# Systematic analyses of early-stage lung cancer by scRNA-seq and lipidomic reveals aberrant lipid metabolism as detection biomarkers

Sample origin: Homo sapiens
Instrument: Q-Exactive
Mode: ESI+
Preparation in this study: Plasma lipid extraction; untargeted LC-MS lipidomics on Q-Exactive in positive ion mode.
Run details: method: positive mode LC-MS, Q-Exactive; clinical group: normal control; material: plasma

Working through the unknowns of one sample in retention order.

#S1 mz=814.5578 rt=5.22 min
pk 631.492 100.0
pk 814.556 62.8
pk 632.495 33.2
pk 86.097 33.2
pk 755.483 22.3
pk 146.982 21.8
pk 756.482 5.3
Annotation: Likely the lipid PC 34:1;O2 (C42H82NO10P, [M+Na]+).
Fragment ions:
  86.097 C5H12N+
  146.982 C2H5NaO4P+
  755.483 C39H73NaO10P+ (loss of C3H9N)
  756.482 C38H72NNaO10P+ (loss of C4H10)
  814.556 C42H82NNaO10P+ (precursor)

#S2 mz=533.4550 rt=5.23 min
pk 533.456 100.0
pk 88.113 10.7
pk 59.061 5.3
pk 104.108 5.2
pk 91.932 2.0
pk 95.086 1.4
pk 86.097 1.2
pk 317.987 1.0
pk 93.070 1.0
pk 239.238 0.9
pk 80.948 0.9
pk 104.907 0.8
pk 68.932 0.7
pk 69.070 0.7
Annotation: Small ions: 104.108 C5H14NO+, 95.086 C7H11+, 93.070 C7H9+, 88.113 C5H14N+, 86.097 C5H12N+, 69.070 C5H9+, 59.061 C2H7N2+. No confident formula. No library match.

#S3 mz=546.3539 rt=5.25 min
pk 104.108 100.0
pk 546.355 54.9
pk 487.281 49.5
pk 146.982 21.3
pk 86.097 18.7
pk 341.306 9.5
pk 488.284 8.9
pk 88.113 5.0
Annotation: Likely formula C26H54NO7P ([M+Na]+, ion C26H54NNaO7P+). Likely class: Glycerophospholipids.
Fragment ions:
  86.097 C5H12N+
  88.113 C5H14N+
  104.108 C5H14NO+
  146.982 C2H5NaO4P+
  341.306 C21H41O3+
  487.281 C23H45NaO7P+ (loss of C3H9N)
  546.355 C26H54NNaO7P+ (precursor)

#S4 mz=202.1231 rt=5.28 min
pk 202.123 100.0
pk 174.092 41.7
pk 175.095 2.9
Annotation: [M+H]+ of C13H15NO; best candidate, uncertain: 6-ethoxy-2,4-dimethylquinoline, CCOc1ccc2nc(C)cc(C)c2c1.
Fragment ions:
  174.092 C11H12NO+ (loss of C2H4)
  202.123 C13H16NO+ (precursor)
Ranked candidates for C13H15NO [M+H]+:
  6-ethoxy-2,4-dimethylquinoline, CCOc1ccc2nc(C)cc(C)c2c1 66%
  not listed 34%

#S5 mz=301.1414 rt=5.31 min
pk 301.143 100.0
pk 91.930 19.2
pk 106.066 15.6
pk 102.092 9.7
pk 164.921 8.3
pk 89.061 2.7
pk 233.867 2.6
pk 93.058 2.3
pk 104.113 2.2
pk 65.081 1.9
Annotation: Small ions: 106.066 C7H8N+, 89.061 C4H9O2+. No confident formula. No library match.

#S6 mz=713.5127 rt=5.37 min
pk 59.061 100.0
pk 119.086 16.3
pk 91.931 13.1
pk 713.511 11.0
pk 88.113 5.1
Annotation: Small ions: 119.086 C9H11+, 88.113 C5H14N+, 59.061 C2H7N2+. No confident formula. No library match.

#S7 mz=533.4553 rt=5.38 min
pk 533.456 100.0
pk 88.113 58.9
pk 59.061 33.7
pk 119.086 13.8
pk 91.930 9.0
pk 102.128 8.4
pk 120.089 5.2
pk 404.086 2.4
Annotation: Ion formula C32H62NaO4+; adduct and structure open. This ion alone may not settle the call.

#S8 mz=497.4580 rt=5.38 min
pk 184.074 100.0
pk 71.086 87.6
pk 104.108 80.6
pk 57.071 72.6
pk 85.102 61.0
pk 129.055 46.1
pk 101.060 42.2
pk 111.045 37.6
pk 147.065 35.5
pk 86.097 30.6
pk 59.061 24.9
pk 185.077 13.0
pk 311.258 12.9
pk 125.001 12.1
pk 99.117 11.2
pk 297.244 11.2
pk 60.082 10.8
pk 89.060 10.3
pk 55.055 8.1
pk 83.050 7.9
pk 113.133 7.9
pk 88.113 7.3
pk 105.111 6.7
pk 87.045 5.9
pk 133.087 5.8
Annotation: Small ions: 113.133 C8H17+, 104.108 C5H14NO+, 99.117 C7H15+, 89.060 C4H9O2+, 88.113 C5H14N+, 87.045 C4H7O2+, 86.097 C5H12N+, 85.102 C6H13+, 71.086 C5H11+, 60.082 C3H10N+, 59.061 C2H7N2+, 57.071 C4H9+, 55.055 C4H7+. No confident formula. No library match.

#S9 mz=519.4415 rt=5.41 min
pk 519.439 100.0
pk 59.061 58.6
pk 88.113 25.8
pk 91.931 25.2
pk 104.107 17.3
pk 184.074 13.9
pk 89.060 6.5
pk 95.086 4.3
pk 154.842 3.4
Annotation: Ion formula C31H60NaO4+; adduct and structure open. This ion alone may not settle the call. Some main peaks are unassigned, so the spectrum may be mixed.

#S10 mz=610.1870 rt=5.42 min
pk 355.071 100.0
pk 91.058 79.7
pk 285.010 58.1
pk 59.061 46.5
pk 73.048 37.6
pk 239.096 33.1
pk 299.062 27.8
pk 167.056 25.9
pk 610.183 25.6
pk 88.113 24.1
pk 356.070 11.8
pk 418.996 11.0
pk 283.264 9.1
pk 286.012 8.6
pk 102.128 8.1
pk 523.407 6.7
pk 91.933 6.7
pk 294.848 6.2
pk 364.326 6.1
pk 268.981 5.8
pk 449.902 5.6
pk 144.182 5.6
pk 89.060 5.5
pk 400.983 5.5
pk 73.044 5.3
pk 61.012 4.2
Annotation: Reads as siloxane background ion.

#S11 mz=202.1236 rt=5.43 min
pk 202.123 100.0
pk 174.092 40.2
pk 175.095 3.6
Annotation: [M+H]+ of C13H15NO; best candidate, uncertain: 6-ethoxy-2,4-dimethylquinoline, CCOc1ccc2nc(C)cc(C)c2c1. Likely class: Quinolines and derivatives.
Fragment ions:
  174.092 C11H12NO+ (loss of C2H4)
  202.123 C13H16NO+ (precursor)
Ranked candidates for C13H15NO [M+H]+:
  6-ethoxy-2,4-dimethylquinoline, CCOc1ccc2nc(C)cc(C)c2c1 67%
  not listed 33%

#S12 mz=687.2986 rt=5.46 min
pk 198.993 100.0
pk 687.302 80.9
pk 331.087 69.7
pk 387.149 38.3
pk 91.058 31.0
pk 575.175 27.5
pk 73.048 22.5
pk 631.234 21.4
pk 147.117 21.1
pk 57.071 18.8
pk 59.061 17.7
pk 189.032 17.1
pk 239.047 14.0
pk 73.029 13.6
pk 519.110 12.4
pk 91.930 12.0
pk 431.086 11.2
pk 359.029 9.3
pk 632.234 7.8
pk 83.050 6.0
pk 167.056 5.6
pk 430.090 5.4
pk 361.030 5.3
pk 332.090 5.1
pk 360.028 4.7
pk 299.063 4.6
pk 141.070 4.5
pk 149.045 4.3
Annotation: Small ions: 73.029 C3H5O2+, 59.061 C2H7N2+, 57.071 C4H9+. No confident formula. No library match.

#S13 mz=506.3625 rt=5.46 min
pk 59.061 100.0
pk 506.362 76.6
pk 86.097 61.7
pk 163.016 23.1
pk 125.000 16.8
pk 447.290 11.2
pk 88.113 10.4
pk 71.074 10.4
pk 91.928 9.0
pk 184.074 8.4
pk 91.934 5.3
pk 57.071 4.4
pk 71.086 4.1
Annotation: Tentative composition C26H53NO6P+. Likely class: Glycerophospholipids. A better scan would help confirm this.
Fragment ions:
  57.071 C4H9+
  71.086 C5H11+
  86.097 C5H12N+
  88.113 C5H14N+
  125.000 C2H6O4P+
  163.016 C5H8O4P+
  184.074 C5H15NO4P+
  447.290 C23H44O6P+ (loss of C3H9N)
  506.362 C26H53NO6P+ (precursor)

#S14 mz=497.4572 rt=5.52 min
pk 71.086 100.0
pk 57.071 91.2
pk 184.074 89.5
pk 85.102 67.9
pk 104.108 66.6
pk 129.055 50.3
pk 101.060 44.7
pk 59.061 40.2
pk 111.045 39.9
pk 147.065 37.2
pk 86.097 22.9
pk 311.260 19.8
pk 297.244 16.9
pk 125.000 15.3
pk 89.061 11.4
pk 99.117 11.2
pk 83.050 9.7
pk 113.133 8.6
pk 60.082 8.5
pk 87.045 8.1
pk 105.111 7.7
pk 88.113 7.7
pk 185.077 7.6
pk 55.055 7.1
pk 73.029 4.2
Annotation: Small ions: 113.133 C8H17+, 104.108 C5H14NO+, 99.117 C7H15+, 89.061 C4H9O2+, 88.113 C5H14N+, 87.045 C4H7O2+, 86.097 C5H12N+, 85.102 C6H13+, 71.086 C5H11+, 60.082 C3H10N+, 59.061 C2H7N2+, 57.071 C4H9+, 55.055 C4H7+. No confident formula. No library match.

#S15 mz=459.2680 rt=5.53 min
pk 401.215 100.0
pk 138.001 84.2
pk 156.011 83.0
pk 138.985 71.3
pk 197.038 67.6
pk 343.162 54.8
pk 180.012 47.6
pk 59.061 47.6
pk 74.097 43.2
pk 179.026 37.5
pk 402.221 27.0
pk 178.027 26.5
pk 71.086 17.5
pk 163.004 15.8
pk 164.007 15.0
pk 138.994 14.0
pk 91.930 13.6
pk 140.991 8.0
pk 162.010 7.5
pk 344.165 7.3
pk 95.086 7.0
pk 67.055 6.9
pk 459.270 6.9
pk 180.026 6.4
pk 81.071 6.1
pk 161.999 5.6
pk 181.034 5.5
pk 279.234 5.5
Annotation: Small ions: 95.086 C7H11+, 81.071 C6H9+, 74.097 C4H12N+, 71.086 C5H11+, 67.055 C5H7+, 59.061 C2H7N2+. No confident formula. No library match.

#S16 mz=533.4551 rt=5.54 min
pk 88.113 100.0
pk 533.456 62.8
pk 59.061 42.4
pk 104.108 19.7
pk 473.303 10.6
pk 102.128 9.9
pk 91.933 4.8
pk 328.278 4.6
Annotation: Ion formula C32H62NaO4+; adduct and structure open. This ion alone may not settle the call. Some main peaks are unassigned, so the spectrum may be mixed.

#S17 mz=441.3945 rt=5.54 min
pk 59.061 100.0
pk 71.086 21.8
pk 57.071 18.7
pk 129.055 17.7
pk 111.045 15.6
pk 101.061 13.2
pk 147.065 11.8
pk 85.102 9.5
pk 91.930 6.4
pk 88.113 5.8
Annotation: Likely formula C27H52O4 ([M+H]+, ion C27H53O4+). Some main peaks are unassigned, so the spectrum may be mixed.

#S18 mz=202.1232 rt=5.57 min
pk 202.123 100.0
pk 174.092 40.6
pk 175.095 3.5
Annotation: [M+H]+ of C13H15NO; best candidate, uncertain: 6-ethoxy-2,4-dimethylquinoline, CCOc1ccc2nc(C)cc(C)c2c1.
Fragment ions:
  174.092 C11H12NO+ (loss of C2H4)
  202.123 C13H16NO+ (precursor)
Ranked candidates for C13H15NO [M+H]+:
  6-ethoxy-2,4-dimethylquinoline, CCOc1ccc2nc(C)cc(C)c2c1 67%
  not listed 33%

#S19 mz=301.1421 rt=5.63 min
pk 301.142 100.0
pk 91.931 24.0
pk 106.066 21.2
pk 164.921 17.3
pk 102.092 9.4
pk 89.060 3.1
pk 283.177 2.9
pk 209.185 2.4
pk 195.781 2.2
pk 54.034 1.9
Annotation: Small ions: 106.066 C7H8N+, 89.060 C4H9O2+, 54.034 C3H4N+. No confident formula. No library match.
